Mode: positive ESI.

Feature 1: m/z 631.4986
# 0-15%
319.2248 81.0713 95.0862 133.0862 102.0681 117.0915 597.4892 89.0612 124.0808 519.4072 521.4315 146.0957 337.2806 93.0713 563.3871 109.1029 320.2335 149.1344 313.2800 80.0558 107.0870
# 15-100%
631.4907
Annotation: Small ions: 117.0915 C6H13O2+, 95.0862 C7H11+. No confident formula. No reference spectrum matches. Eluted at 7.0 min.

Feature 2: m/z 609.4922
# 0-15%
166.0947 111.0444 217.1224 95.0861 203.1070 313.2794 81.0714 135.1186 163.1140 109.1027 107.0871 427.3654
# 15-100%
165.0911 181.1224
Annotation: Small ions: 111.0444 C6H7O2+, 95.0861 C7H11+. No confident formula. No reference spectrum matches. Eluted at 7.1 min.

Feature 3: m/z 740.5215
# 0-15%
109.1015 [C8H13+] 93.0704 [C7H9+] 123.1170 [C9H15+] 79.0556 102.0691 121.1013 [C9H13+] 83.0861 [C6H11+] 107.0860 [C8H11+] 124.0809 117.0926 236.1491 [C10H22NO5+] 601.5117 133.0861 89.0612 544.5073 168.1069 133.1012 [C10H13+]
# 15-100%
599.5031 [C39H67O4+] 600.5067 262.2528 [C18H32N+] 81.0705 [C6H9+] 95.0860 [C7H11+]
Annotation: The ion is C41H75NO8P+. Likely class: Glycerophospholipids. This scan alone may not settle the call. Confidence 0.98. Eluted at 7.1 min.

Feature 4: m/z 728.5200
# 15-100%
599.5033 [C39H67O4+] 601.5184 [C39H69O4+] 95.0861 [C7H11+] 81.0704 [C6H9+] 600.5074 184.0735 [C5H15NO4P+] 102.0680 109.1017 [C8H13+] 117.0913 [C6H13O2+] 146.0938 93.0705 [C7H9+] 89.0612 124.0824 133.0860 87.0446 [C4H7O2+] 168.1072 575.5082 [C37H67O4+] 121.1014 [C9H13+] 107.0871 115.0770 123.1171 [C9H15+] 79.0557
Annotation: Best ion formula, uncertain: C40H75NO8P+. Confidence 0.79. Eluted at 7.1 min.
Candidates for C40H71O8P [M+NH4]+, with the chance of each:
- CCCCCC=CCC=CCCCCCCCC(=O)OCC(COP(=O)(O)OC)OC(=O)CCCCCCCC=CCC=CCCCCC, p=0.13
- something else, p=0.87

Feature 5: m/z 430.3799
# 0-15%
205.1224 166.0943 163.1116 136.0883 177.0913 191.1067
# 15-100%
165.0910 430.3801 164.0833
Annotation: No confident formula. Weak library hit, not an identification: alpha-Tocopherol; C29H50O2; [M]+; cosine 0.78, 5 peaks. Eluted at 7.1 min.

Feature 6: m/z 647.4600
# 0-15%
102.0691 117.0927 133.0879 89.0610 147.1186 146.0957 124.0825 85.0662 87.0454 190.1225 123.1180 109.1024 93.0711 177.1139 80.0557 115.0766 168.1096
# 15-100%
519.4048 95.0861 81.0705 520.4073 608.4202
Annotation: Best ion formula, uncertain: C42H64O3P+. This scan alone may not settle the call. Some main peaks are unassigned, so the spectrum may be mixed. Eluted at 7.1 min.

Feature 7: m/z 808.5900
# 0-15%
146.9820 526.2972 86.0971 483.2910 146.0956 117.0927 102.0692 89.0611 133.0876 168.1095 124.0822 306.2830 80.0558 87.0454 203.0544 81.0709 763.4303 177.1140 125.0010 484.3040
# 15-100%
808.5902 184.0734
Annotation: Small ions: 86.0971 C5H12N+, 81.0709 C6H9+. No confident formula. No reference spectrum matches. Eluted at 7.1 min.

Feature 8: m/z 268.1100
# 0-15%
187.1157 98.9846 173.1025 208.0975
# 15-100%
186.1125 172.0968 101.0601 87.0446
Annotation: Small ions: 101.0601 C5H9O2+, 87.0446 C4H7O2+. No confident formula. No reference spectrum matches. Eluted at 7.1 min.

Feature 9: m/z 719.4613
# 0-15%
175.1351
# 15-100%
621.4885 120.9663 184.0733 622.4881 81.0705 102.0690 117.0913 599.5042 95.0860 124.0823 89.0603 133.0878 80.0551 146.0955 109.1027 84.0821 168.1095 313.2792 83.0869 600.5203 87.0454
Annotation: Neutral losses: H3PO4 to 621.4885. Small ions: 95.0860 C7H11+, 89.0603 C4H9O2+, 81.0705 C6H9+. No confident formula. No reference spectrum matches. Eluted at 7.1 min.

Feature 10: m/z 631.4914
# 0-15%
95.0860 [C7H11+] 81.0704 [C6H9+] 319.2240 [C18H32NaO3+] 109.1015 [C8H13+] 121.1014 [C9H13+] 93.0704 [C7H9+] 107.0859 [C8H11+] 597.4863 261.2212 [C18H29O+] 375.2497 [C21H36NaO4+] 135.1169 [C10H15+] 79.0548 [C6H7+] 123.1171 [C9H15+] 83.0861 [C6H11+] 149.1324 [C11H17+] 133.1028 338.2770 147.1166 [C11H15+] 320.2268
# 15-100%
631.4904 [precursor] 337.2733 335.2577
Annotation: Best ion formula, uncertain: C37H68NaO6+. Eluted at 7.1 min.

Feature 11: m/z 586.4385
# 0-15%
419.2541 363.1902 476.3196 250.0624 [C12H13NO3P+] 474.2480 282.1614 226.0986
# 15-100%
474.3129 [C28H45NO3P+] 418.2502 [C24H37NO3P+] 530.3752 [C32H53NO3P+ loss of C4H8] 362.1878 [C20H29NO3P+] 475.3161 531.3788 306.1251 [C16H21NO3P+] 586.4377 [precursor]
Annotation: Likely formula C36H60NO3P ([M+H]+, ion C36H61NO3P+). Likely class: Benzene and substituted derivatives. Confidence 0.83. Eluted at 7.2 min.
Candidates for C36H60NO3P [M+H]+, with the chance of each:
- CCCCN(CCCC)P(=O)(Oc1ccc(C(C)(C)C)cc1C(C)(C)C)Oc1ccc(C(C)(C)C)cc1C(C)(C)C (in silico), p=0.11
- CC(C)(C)c1cc(C(C)(C)C)c(OP(N)(=O)Oc2c(C(C)(C)C)cc(C(C)(C)C)cc2C(C)(C)C)c(C(C)(C)C)c1 (in silico), p=0.03
- something else, p=0.86

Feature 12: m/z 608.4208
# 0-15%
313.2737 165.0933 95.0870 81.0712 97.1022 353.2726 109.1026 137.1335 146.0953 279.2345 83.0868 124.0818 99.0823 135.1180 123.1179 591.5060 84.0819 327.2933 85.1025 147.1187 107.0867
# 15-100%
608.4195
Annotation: Best ion formula, uncertain: C36H60NNaO3P+. This ion alone may not settle the call. Eluted at 7.2 min.

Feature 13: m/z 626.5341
# 0-15%
99.0820 261.2213 [C18H29O+] 83.0861 [C6H11+] 85.1026 592.5010 147.1187 135.1169 [C10H15+] 107.0858 [C8H11+] 93.0703 [C7H9+] 97.1017 [C7H13+] 121.1014 [C9H13+] 123.1171 [C9H15+] 354.2722 149.1326 [C11H17+]
# 15-100%
313.2735 [C19H37O3+] 95.0860 [C7H11+] 81.0705 [C6H9+] 353.2684 [C21H37O4+] 591.4973 [C37H67O5+ loss of H2O + NH3] 314.2768 109.1015 [C8H13+] 279.2316 [C18H31O2+]
Annotation: Best ion formula, uncertain: C37H72NO6+. Eluted at 7.2 min.

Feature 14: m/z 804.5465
# 0-15%
81.0705 [C6H9+] 95.0861 [C7H11+] 746.4810 102.0681 117.0913 [C6H13O2+] 124.0825 89.0611 599.5030 624.5677 184.0761 [C12H10NO+] 146.0956 133.0878 93.0714 109.1029 278.2514 80.0558
# 15-100%
146.9817 [C2H5NaO4P+] 86.0970 [C5H12N+] 621.4855 804.5531 [precursor] 745.4769 [C41H71NaO8P+ loss of C3H9N] 622.4885
Annotation: Tentatively the lipid PC 36:4 (C44H80NO8P, [M+Na]+). Confidence 0.58. Eluted at 7.2 min.

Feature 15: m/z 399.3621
# 0-15%
381.3512 [C28H45+ loss of H2O] 123.0806 [C8H11O+] 110.0684 95.0860 [C7H11+] 81.0705 [C6H9+] 83.0497 [C5H7O+] 98.0685 109.1014 [C8H13+] 97.1015 [C7H13+] 382.3547 255.2105 [C19H27+] 159.1167 149.1324 83.0861 135.1168 107.0859 147.1167 241.1949 123.1169
# 15-100%
399.3619 [precursor] 109.0651 [C7H9O+] 97.0652 [C6H9O+]
Annotation: [M+H]+ of C28H46O; best candidate, uncertain: campest-4-en-3-one, CC(C)C(C)CCC(C)C1CCC2C3CCC4=CC(=O)CCC4(C)C3CCC12C. Likely class: Steroids and steroid derivatives. Confidence 0.70. Eluted at 7.2 min.
Candidates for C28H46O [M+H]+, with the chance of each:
- campest-4-en-3-one, CC(C)C(C)CCC(C)C1CCC2C3CCC4=CC(=O)CCC4(C)C3CCC12C, p=0.70
- CCC(C)CCCC(C)C1CCC2C3CCC4=CC(=O)CCC4(C)C3CCC12C, p=0.03
- something else, p=0.27

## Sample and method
Source: Zea mays
MS platform: Q-Exactive
Study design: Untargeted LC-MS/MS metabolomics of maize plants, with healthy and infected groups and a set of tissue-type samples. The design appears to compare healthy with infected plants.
Run details: method: Q-Exactive LC-MS/MS; health: healthy
Data set: 3D-Maize I
Keywords: Maize, Metabolomics, LC-MS/MS
